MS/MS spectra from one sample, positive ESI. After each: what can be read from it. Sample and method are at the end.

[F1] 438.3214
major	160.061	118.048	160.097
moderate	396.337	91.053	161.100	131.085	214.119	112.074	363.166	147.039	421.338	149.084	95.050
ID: Small ions: 131.085 C10H11+, 95.050 C6H7O+, 91.053 C7H7+. Commonly read as 91.053 (benzyl or tropylium), though other structures fit. Retention time: 304 s.

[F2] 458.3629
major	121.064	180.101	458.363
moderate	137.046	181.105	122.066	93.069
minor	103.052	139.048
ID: Best ion formula, uncertain: C29H48NO3+. A better scan would help confirm this. Estimated probability 0.74. Retention time: 305 s.
Fragment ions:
m/z 458.363 C29H48NO3+ precursor
m/z 180.101 C10H14NO2+
m/z 121.064 C8H9O+
m/z 93.069 C7H9+

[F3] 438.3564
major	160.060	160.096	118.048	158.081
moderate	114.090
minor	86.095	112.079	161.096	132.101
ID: C26H48NO4+; most likely C26H47NO4 as [M+H]+. No structure assigned. Class: Carboxylic acids and derivatives. A better scan would help confirm this. Estimated probability 0.80. Retention time: 302 s.
Fragment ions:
m/z 160.096 C7H14NO3+
m/z 160.060 C6H10NO4+
m/z 158.081 C7H12NO3+
m/z 118.048 C4H8NO3+
m/z 114.090 C6H12NO+

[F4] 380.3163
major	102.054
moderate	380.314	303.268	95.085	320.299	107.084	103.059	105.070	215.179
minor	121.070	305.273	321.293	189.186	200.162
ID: C23H42NO3+; most likely C23H41NO3 as [M+H]+. No structure assigned. Estimated probability 0.76. Retention time: 300 s.
Fragment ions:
m/z 380.314 C23H42NO3+ precursor
m/z 303.268 C21H35O+ (loss of C2H7NO2)
m/z 107.084 C8H11+
m/z 105.070 C8H9+
m/z 102.054 C4H8NO2+
m/z 95.085 C7H11+

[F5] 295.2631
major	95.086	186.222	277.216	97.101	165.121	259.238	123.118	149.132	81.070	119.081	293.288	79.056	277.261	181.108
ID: Small ions: 149.132 C11H17+, 97.101 C7H13+, 95.086 C7H11+, 81.070 C6H9+. Retention time: 308 s.

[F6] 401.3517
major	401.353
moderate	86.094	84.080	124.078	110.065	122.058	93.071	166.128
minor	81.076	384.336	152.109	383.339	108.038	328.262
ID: Best ion formula, uncertain: C26H45N2O+. A better scan would help confirm this. Retention time: 311 s.

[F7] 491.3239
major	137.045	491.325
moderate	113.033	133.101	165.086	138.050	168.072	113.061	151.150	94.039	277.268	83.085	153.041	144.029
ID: Small ions: 144.029 C5H6NO4+, 133.101 C10H13+, 113.033 C4H5N2O2+, 83.085 C6H11+. Retention time: 301 s.

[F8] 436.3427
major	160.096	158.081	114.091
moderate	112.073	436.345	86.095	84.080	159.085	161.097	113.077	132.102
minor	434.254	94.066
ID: Best ion formula, uncertain: C26H46NO4+. Estimated probability 0.81. Retention time: 300 s.
Fragment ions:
m/z 436.345 C26H46NO4+ precursor
m/z 160.096 C7H14NO3+
m/z 158.081 C7H12NO3+
m/z 132.102 C6H14NO2+
m/z 114.091 C6H12NO+
m/z 86.095 C5H12N+
m/z 84.080 C5H10N+

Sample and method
Source: Homo sapiens
MS platform: maXis
Study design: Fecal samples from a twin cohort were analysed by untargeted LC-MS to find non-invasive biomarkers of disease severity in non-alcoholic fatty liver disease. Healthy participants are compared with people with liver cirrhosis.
Sample: method: reverse phase C18, ESI positive, maXis II; extract: methanol-water (1:1); material: feces; clinical group: healthy
Project: twin study
MassIVE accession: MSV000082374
